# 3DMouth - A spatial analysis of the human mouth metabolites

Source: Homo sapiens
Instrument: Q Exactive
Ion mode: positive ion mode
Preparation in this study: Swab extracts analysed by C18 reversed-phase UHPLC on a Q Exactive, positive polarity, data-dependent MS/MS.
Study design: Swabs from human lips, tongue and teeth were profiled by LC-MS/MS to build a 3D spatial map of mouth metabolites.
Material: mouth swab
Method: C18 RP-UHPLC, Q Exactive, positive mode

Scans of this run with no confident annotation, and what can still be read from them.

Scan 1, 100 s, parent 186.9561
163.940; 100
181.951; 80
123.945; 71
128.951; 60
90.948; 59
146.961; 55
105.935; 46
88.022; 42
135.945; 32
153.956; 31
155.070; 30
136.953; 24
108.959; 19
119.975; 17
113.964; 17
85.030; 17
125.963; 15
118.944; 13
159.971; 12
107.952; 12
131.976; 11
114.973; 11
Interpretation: Reads as inorganic or metal-containing ion. (p = 0.80)

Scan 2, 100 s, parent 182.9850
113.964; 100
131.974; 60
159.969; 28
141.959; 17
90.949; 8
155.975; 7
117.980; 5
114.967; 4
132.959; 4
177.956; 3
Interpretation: Reads as inorganic or metal-containing ion. (p = 0.80)

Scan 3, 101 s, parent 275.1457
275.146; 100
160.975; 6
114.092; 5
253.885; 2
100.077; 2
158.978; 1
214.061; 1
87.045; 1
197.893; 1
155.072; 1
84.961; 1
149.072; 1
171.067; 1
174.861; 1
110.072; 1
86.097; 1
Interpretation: Ion formula probably C11H24NaO6+. Another ion of the same compound would help confirm this.

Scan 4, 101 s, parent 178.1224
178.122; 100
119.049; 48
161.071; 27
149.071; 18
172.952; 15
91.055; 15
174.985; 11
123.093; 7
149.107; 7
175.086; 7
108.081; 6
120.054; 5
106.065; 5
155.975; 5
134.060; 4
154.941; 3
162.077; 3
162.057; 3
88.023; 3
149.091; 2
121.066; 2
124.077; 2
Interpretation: Ion formula C11H16NO+; adduct and structure open.

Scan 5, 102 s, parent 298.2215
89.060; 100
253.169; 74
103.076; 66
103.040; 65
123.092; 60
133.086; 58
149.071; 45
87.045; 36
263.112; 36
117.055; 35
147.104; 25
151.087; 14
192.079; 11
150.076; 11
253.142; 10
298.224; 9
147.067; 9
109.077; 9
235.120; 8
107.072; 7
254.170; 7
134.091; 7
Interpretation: Ion formula probably C13H32NO6+. This scan alone may not settle the call.

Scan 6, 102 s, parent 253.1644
103.076; 100 [C5H11O2+]
89.060; 75 [C4H9O2+]
133.088; 33
193.097; 28
236.106; 25
175.089; 20
192.076; 19
147.102; 13 [C7H15O3+]
149.071; 12
175.050; 11
207.113; 11
253.164; 10 [precursor]
87.046; 9
213.925; 8
193.064; 8
125.109; 7
100.077; 7
104.080; 6
218.095; 6
138.093; 6
210.089; 6
178.062; 5
Interpretation: [M+H]+ of C11H24O6; a weak lead is 2,5,8,11,14-Pentaoxahexadecan-16-ol, COCCOCCOCCOCCOCCO or something close to it. This scan alone may not settle the call. (p = 0.54).
Possible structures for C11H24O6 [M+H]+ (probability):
  2,5,8,11,14-Pentaoxahexadecan-16-ol, COCCOCCOCCOCCOCCO, p=22%
  not listed, p=78%

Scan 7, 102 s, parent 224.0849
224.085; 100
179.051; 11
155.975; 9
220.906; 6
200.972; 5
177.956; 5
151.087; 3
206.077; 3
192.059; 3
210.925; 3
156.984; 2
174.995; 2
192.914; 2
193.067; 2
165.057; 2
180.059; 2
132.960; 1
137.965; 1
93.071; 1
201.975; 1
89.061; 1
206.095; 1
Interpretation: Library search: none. No confident formula. Neutral losses: CH4O to 192.059. Fragments with one fitting formula: 93.071 C7H9+.

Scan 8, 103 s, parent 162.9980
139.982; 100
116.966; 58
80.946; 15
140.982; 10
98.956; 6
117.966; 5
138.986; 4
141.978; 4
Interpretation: Reads as inorganic or metal-containing ion. (p = 0.80)
